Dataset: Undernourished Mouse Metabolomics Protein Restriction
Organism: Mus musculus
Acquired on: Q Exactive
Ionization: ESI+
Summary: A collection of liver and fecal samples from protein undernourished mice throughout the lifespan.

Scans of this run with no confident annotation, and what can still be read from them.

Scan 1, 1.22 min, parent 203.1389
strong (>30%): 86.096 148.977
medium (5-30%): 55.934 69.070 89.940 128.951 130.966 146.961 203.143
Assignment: Fragments: 86.096 C5H12N+, 69.070 C5H9+. Ion C9H19N2O3+, likely [M+H]+ of C9H18N2O3; structure open. Some main peaks are unassigned, so the spectrum may be mixed.

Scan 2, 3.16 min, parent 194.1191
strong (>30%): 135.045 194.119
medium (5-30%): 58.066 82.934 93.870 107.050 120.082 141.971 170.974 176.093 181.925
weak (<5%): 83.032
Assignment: Losses from the precursor: C3H9N to 135.045. Fragments: 135.045 C8H7O2+, 120.082 C8H10N+, 107.050 C7H7O+, 58.066 C3H8N+. Tentatively (4-carboxyphenyl)methyl-trimethylazanium, C[N+](C)(C)Cc1ccc(C(=O)O)cc1 or a related isomer (C11H16NO2, [M]+).
Candidates for C11H16NO2 [M]+, with the chance of each: (4-carboxyphenyl)methyl-trimethylazanium, C[N+](C)(C)Cc1ccc(C(=O)O)cc1 (0.49); (3-carboxyphenyl)methyl-trimethylazanium, C[N+](C)(C)Cc1cccc(C(=O)O)c1 (0.06); other (0.45)

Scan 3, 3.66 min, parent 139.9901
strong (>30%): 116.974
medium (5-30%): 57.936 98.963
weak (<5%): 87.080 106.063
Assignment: Likely inorganic or metal-containing ion.

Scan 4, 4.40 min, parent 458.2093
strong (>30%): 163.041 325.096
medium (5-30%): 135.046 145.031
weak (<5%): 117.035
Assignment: Formula candidates: C24H29FN3O5+, score 0.16.

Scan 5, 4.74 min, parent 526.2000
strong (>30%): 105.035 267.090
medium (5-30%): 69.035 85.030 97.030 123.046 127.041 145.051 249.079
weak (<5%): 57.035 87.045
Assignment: Best ion formula, uncertain: C30H33KNO5+. Another ion of the same compound would help confirm this.

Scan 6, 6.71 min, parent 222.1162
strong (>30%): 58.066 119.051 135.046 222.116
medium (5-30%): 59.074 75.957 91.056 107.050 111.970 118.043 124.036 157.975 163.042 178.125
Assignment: Losses from the precursor: CO2 to 178.125, C3H9N to 163.042.
